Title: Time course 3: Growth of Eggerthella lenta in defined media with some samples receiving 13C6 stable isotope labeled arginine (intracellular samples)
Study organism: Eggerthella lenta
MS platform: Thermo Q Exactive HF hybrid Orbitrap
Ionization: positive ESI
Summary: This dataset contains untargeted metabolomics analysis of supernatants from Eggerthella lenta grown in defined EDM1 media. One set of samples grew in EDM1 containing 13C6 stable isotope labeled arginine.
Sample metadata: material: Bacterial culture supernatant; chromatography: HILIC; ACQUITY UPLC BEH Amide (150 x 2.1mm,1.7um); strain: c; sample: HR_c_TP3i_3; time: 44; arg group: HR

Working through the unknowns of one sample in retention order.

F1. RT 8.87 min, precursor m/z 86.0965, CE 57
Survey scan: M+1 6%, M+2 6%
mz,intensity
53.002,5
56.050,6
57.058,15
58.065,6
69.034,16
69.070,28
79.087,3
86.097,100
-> Likely formula C5H11N ([M+H]+, ion C5H12N+). (p = 0.79).
Assigned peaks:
  86.097 precursor
  69.070 C5H9+ loss of NH3
  58.065 C3H8N+ loss of C2H4
  56.050 C3H6N+ loss of C2H6
Candidates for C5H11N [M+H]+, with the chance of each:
  pentan-2-imine, CCCC(C)=N: 0.07
  Piperidine, C1CCNCC1: 0.07
  not listed: 0.86

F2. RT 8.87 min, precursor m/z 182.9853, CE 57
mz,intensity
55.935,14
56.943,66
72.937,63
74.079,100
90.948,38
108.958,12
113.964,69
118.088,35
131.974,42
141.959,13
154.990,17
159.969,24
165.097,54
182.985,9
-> Precursor loses CO to 154.990. No formula scored well. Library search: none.

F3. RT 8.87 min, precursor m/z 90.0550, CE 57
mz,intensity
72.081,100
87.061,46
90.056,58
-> Ion formula C3H8NO2+; adduct and structure open. A better scan would help confirm this. Much of the strong signal is not assigned to this ion.

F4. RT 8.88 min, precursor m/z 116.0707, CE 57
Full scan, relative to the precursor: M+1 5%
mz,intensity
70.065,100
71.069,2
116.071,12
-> Likely formula C5H9NO2 ([M+H]+, ion C5H10NO2+). Class: Carboxylic acids and derivatives. (p = 0.74).
Assigned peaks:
  116.071 precursor
  70.065 C4H8N+ loss of CH2O2
Candidates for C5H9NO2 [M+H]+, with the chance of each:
  Proline, O=C(O)C1CCCN1: 0.32
  not listed: 0.68

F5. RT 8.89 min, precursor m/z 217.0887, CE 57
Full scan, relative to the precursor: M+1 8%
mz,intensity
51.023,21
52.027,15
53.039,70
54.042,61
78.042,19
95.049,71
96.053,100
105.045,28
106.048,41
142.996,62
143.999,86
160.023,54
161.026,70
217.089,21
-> Reads as magnesium adduct ion (MgC4H16N3O4Na+). (p = 0.55)

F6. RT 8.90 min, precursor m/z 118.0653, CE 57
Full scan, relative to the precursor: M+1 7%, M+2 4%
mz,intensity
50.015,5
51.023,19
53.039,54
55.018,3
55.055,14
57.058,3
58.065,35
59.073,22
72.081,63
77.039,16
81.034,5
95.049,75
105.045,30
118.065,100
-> Ion formula C8H8N+; adduct and structure open.

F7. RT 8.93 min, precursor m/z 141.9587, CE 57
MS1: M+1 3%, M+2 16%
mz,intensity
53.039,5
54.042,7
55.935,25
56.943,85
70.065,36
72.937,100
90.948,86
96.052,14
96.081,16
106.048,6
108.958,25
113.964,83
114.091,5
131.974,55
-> Reads as inorganic or metal-containing ion. (p = 0.80)

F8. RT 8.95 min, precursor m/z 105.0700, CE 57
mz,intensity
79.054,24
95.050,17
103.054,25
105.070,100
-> Ion formula C8H9+; adduct and structure open. The spectrum may be mixed.
